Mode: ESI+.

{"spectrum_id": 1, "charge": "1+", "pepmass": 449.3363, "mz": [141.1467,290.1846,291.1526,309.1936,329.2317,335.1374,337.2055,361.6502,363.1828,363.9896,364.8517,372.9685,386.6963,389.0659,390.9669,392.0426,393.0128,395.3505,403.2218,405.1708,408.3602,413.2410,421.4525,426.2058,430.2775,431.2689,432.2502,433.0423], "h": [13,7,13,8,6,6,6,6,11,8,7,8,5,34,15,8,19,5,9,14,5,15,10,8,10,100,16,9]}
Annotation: Ion formula probably C26H45N2O4+. This scan alone may not settle the call. Much of the strong signal is not assigned to this ion. Retention 11.6 min.

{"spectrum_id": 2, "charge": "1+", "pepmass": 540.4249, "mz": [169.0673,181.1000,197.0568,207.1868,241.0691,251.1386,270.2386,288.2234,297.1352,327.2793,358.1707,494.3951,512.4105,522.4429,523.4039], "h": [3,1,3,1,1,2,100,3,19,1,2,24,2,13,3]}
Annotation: Ion formula C31H58NO6+; adduct and structure open. This scan alone may not settle the call. Retention 12.8 min.

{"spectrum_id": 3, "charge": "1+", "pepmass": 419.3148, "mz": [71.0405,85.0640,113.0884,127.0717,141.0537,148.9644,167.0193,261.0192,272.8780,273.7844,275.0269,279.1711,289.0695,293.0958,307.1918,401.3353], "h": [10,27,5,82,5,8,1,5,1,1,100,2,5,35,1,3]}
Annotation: Ion formula probably C26H43O4+. This scan alone may not settle the call. Much of the strong signal is not assigned to this ion. Retention 13.2 min.

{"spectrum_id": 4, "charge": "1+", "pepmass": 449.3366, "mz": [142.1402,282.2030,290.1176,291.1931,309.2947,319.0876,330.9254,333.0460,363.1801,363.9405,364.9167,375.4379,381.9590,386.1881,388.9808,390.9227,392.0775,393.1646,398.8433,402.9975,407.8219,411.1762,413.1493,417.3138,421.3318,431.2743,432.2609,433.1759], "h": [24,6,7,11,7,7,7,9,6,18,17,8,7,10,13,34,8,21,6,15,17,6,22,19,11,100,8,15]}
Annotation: Ion formula probably C26H45N2O4+. This scan alone may not settle the call. Much of the strong signal is not assigned to this ion. Retention 12.4 min.

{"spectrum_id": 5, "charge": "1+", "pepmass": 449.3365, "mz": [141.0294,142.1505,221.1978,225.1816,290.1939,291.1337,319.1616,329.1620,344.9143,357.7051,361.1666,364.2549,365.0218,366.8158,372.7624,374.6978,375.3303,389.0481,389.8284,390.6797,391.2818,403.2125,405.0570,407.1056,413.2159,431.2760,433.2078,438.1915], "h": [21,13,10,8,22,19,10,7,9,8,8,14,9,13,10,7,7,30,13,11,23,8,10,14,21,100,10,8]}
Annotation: Ion formula C26H45N2O4+; adduct and structure open. This scan alone may not settle the call. Much of the strong signal is not assigned to this ion. Retention 10.6 min.

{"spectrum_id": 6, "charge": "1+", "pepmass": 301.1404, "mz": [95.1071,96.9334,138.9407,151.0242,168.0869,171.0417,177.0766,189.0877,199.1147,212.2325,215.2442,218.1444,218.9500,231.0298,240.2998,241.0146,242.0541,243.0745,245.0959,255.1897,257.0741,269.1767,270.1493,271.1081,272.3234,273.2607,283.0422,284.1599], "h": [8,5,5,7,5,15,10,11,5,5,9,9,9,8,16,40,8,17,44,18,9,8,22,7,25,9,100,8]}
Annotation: Ion formula probably C16H22NaO4+. This scan alone may not settle the call. Retention 13.2 min.

{"spectrum_id": 7, "charge": "1+", "pepmass": 372.3464, "mz": [129.0771,270.2784,356.0104,372.3412], "h": [50,100,2,38], "annotation": ["","C17H36NO+","",""]}
Annotation: Ion formula probably C22H46NO3+. Retention 11.3 min.

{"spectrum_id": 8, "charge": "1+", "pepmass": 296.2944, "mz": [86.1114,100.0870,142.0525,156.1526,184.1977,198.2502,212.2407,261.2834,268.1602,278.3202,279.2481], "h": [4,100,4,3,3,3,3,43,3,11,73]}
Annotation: Ion formula probably C19H38NO+. This scan alone may not settle the call. Retention 10.7 min.

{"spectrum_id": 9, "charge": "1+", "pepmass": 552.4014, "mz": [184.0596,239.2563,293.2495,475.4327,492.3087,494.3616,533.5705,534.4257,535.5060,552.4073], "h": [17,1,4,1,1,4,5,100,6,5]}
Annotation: Ion formula C28H59NO7P+; adduct and structure open. This scan alone may not settle the call. Much of the strong signal is not assigned to this ion. Retention 11.0 min.

{"spectrum_id": 10, "charge": "1+", "pepmass": 538.3856, "mz": [104.1067,139.0153,198.0888,341.3046,538.3847], "h": [19,3,100,12,46], "annotation": ["C5H14NO+","","C6H17NO4P+","C21H41O3+","C27H57NO7P+ (precursor)"]}
Annotation: C27H57NO7P+; most likely C27H56NO7P as [M+H]+. No structure assigned. Likely class: Glycerophospholipids. Retention 10.5 min.
Possible structures (probability): CCCCCCCCCCCCCCCCOCC(COP(=O)([O-])OCCC[N+](C)(C)C)OC(C)=O as [M+H]+, p=7%; CCCCCCCCCCCCCCCCOCC(COP(=O)(OC)OCC[N+](C)(C)C)OC(C)=O as [M]+, p=4%; CCCCCCCCCCCCCCCCCC(=O)OCC(O)COP(=O)([O-])OCCC[N+](C)(C)C as [M+H]+, p=4%; none of these, p=85%

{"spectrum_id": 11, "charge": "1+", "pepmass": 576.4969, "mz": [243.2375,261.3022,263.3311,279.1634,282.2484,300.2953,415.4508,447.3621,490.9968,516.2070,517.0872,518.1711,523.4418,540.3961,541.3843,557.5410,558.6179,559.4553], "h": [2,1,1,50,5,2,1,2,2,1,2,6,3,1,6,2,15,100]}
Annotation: Ion formula probably C36H66NO4+. This scan alone may not settle the call. Retention 12.1 min.

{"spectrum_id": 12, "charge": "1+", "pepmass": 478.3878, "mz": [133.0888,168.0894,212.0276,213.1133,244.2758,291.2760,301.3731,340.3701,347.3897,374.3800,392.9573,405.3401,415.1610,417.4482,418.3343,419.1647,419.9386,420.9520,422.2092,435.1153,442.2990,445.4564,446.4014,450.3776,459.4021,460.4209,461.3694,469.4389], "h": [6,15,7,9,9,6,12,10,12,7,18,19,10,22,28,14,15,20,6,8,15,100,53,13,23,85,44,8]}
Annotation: Ion formula probably C29H52NO4+. This scan alone may not settle the call. Much of the strong signal is not assigned to this ion. Retention 11.3 min.

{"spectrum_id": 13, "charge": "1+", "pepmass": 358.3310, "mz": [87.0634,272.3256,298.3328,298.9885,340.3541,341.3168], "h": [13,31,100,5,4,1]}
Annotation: Ion formula probably C21H44NO3+. This scan alone may not settle the call. Retention 10.6 min.

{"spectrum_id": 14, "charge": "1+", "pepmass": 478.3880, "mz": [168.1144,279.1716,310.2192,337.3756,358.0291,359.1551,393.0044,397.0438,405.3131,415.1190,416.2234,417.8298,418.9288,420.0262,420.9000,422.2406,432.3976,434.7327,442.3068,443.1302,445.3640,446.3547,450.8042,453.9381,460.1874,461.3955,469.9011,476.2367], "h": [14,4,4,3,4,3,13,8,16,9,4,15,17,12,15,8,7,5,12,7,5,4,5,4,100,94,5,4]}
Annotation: Ion formula probably C29H52NO4+. This scan alone may not settle the call. Much of the strong signal is not assigned to this ion. Retention 11.7 min.

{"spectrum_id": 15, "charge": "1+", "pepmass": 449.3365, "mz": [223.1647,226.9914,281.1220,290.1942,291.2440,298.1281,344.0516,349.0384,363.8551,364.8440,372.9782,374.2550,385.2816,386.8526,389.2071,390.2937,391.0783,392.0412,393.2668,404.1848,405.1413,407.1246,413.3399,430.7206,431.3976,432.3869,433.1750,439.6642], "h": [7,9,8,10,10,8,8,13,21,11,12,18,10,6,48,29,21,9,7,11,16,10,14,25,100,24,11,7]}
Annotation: Ion formula probably C26H45N2O4+. This scan alone may not settle the call. Much of the strong signal is not assigned to this ion. Retention 11.1 min.

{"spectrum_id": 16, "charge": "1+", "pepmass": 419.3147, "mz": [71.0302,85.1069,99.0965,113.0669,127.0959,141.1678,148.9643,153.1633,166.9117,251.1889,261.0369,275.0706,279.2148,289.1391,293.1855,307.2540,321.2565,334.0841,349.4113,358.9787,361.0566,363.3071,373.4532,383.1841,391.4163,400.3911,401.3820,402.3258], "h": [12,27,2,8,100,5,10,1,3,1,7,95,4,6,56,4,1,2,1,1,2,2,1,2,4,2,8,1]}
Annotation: Ion formula probably C26H43O4+. This scan alone may not settle the call. Much of the strong signal is not assigned to this ion. Retention 12.8 min.

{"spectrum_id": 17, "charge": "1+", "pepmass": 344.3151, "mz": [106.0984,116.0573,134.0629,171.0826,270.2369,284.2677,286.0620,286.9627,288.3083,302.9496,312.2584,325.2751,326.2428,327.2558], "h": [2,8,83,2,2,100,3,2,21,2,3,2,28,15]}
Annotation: Ion formula C20H42NO3+; adduct and structure open. This scan alone may not settle the call. Retention 10.9 min.

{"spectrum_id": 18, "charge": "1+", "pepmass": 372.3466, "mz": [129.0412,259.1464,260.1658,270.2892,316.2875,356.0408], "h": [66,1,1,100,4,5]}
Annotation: Ion formula probably C22H46NO3+. This scan alone may not settle the call. Retention 11.9 min.

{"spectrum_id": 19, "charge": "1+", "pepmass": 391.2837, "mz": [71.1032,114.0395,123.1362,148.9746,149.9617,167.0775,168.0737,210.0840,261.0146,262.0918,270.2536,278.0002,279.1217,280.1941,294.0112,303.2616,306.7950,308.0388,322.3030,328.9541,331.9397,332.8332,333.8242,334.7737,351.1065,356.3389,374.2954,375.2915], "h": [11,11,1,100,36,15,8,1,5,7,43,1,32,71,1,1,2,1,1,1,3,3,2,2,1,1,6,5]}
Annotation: Ion formula C24H39O4+; adduct and structure open. This scan alone may not settle the call. Much of the strong signal is not assigned to this ion. Retention 10.6 min.

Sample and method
Organism or sample type: Homo sapiens
Method: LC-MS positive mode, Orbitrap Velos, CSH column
Material: plasma
Extract: modified Folch chloroform/methanol
Data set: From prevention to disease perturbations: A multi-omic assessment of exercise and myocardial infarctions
